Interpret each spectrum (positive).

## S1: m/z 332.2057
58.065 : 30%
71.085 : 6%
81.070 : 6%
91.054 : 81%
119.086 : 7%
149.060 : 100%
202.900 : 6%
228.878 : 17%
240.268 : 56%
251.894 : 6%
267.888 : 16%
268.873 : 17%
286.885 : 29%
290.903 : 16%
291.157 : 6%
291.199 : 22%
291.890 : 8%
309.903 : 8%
Low-mass fragments fit 119.086 C9H11+, 91.054 C7H7+, 81.070 C6H9+, 71.085 C5H11+, 58.065 C3H8N+. Possible markers: 91.054 (benzyl or tropylium). No formula scored well. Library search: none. Retention time: 561 s.

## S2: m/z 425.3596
57.070 : 1% C4H9+
59.049 : 5% C3H7O+
67.054 : 1% C5H7+
69.070 : 1% C5H9+
71.086 : 1% C5H11+
81.070 : 1% C6H9+
85.101 : 1% C6H13+
89.060 : 4%
101.060 : 1% C5H9O2+
109.101 : 1% C8H13+
115.964 : 1%
133.086 : 1%
149.132 : 1% C11H17+
161.969 : 1%
361.822 : 1%
384.837 : 1%
407.332 : 1%
425.360 : 100% C24H50NaO4+ (precursor)
Ion C24H50NaO4+, likely [M+Na]+ of C24H50O4; structure open. This scan alone may not settle the call. Retention time: 570 s.

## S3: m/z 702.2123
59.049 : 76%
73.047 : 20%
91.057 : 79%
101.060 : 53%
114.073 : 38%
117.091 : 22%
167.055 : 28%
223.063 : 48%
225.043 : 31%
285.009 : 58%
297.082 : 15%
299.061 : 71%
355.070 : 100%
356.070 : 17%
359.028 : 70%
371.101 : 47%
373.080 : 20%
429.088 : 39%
Reads as siloxane background ion. Retention time: 572 s.

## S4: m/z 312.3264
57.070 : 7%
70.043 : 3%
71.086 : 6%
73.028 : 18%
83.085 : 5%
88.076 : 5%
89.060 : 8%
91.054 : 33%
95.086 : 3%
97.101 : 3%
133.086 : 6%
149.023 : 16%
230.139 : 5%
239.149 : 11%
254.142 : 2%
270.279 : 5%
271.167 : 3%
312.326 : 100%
The ion is C20H42NO+. Possibly formed in the source. Retention time: 570 s.

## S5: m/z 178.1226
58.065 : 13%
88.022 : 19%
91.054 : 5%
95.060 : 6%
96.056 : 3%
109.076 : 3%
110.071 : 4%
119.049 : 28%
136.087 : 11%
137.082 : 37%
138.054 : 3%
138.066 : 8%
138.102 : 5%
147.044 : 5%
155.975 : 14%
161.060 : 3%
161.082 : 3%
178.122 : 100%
Ion C11H16NO+, likely [M]+ of C11H16NO; structure open. Retention time: 565 s.

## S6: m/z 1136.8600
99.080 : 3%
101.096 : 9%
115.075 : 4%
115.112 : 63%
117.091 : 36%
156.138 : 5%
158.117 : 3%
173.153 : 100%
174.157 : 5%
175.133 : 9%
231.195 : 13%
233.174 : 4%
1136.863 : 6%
Low-mass fragments fit 173.153 C10H21O2+, 156.138 C9H18NO+, 117.091 C6H13O2+, 115.112 C7H15O+, 101.096 C6H13O+. No formula scored well. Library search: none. Retention time: 569 s.

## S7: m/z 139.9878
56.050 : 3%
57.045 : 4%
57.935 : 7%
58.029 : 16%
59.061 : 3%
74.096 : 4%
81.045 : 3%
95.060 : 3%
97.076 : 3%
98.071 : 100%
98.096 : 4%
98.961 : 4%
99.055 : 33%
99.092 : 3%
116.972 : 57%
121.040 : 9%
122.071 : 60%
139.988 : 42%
No formula scored well. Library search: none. Retention time: 571 s.

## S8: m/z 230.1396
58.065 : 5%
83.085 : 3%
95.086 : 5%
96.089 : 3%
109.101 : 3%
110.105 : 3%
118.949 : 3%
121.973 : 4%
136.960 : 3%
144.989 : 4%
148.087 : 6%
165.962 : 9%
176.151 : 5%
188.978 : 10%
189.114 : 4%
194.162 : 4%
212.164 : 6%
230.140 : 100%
The ion is C12H16N5+. This scan alone may not settle the call. Retention time: 570 s.

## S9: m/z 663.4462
57.034 : 5% C3H5O+
57.070 : 6% C4H9+
59.049 : 29% C3H7O+
83.085 : 4% C6H11+
87.044 : 6% C4H7O2+
95.085 : 8% C7H11+
101.060 : 16% C5H9O2+
117.091 : 8% C6H13O2+
309.279 : 21% C20H37O2+
311.294 : 13% C20H39O2+
407.200 : 5%
439.201 : 7%
489.353 : 5%
495.265 : 14%
505.348 : 3%
551.326 : 8%
607.388 : 6%
663.445 : 100% C36H64NaO9+ (precursor)
Ion formula probably C36H64NaO9+. Retention time: 562 s.

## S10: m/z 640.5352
57.070 : 26% C4H9+
71.086 : 27% C5H11+
73.065 : 8% C4H9O+
83.086 : 6% C6H11+
85.101 : 19% C6H13+
87.044 : 6% C4H7O2+
89.060 : 100%
97.101 : 9% C7H13+
117.091 : 7% C6H13O2+
130.086 : 9%
133.086 : 50%
177.112 : 21%
283.263 : 41% C18H35O2+
284.266 : 15%
311.294 : 19% C20H39O2+
312.298 : 16%
371.227 : 9% C16H35O9+
623.509 : 14% C34H71O9+
[M+NH4]+ of C34H70O9; a weak lead is CCCCCCCCCCCCCCCCCCOCCOCCOCCOCCOCCOCCOCCOCCO or something close to it. Likely class: Organooxygen compounds. Retention time: 562 s.
Possible structures for C34H70O9 [M+NH4]+ (probability): CCCCCCCCCCCCCCCCCCOCCOCCOCCOCCOCCOCCOCCOCCO 0.37; something else 0.63

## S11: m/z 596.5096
57.070 : 27% C4H9+
59.049 : 6% C3H7O+
69.070 : 4%
71.086 : 27% C5H11+
73.065 : 9% C4H9O+
83.086 : 5% C6H11+
85.101 : 20% C6H13+
87.044 : 5% C4H7O2+
89.060 : 100%
97.101 : 8% C7H13+
111.117 : 4% C8H15+
117.091 : 5% C6H13O2+
130.086 : 8%
133.086 : 60%
177.112 : 19%
327.200 : 10% C14H31O8+
341.341 : 6%
579.482 : 17% C32H67O8+
[M+NH4]+ of C32H66O8; a weak lead is CCCCCCCCCCCCCCCCCCOCCOCCOCCOCCOCCOCCOCCO or something close to it. Retention time: 564 s.
Possible structures for C32H66O8 [M+NH4]+ (probability): CCCCCCCCCCCCCCCCCCOCCOCCOCCOCCOCCOCCOCCO 0.51; something else 0.49

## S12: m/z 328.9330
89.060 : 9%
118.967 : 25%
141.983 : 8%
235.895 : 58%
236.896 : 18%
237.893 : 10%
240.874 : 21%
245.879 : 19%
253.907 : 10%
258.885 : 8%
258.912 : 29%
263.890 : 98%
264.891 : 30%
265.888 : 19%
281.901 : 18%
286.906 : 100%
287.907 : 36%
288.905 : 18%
Reads as inorganic or metal-containing ion. Retention time: 565 s.

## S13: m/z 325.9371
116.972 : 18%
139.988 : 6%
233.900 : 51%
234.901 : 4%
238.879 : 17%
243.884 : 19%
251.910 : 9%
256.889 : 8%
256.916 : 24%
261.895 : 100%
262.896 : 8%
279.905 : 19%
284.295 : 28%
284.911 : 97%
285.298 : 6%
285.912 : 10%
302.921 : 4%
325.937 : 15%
Reads as inorganic or metal-containing ion. Retention time: 563 s.

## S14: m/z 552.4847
57.070 : 26% C4H9+
59.049 : 19% C3H7O+
71.086 : 31% C5H11+
73.065 : 8% C4H9O+
83.085 : 6% C6H11+
85.101 : 21% C6H13+
89.060 : 100%
97.101 : 7% C7H13+
99.117 : 4%
111.117 : 4%
117.091 : 5% C6H13O2+
130.086 : 9%
133.086 : 57%
177.112 : 19%
283.175 : 14% C12H27O7+
341.342 : 6%
535.456 : 27% C30H63O7+
536.460 : 4%
[M+NH4]+ of C30H62O7; a weak lead is CCCCCCCCCCCCCCCCCCOCCOCCOCCOCCOCCOCCO or something close to it. Likely class: Organooxygen compounds. Retention time: 564 s.
Possible structures for C30H62O7 [M+NH4]+ (probability): CCCCCCCCCCCCCCCCCCOCCOCCOCCOCCOCCOCCO 0.66; something else 0.34

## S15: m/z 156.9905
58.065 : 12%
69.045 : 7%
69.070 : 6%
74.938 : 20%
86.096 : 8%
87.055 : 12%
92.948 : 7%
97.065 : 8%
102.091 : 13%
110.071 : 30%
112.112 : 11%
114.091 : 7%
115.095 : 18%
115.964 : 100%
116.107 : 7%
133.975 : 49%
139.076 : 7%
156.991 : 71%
Reads as inorganic or metal-containing ion. This scan alone may not settle the call. Retention time: 563 s.

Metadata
Source given for the study: built environment
Mass spectrometer: Q Exactive
Extract: 50% ethanol
Material: cloth surface swab
Method: C18 positive ESI Q Exactive Plus
Setting: research building
Surface location: floor_lab
Title: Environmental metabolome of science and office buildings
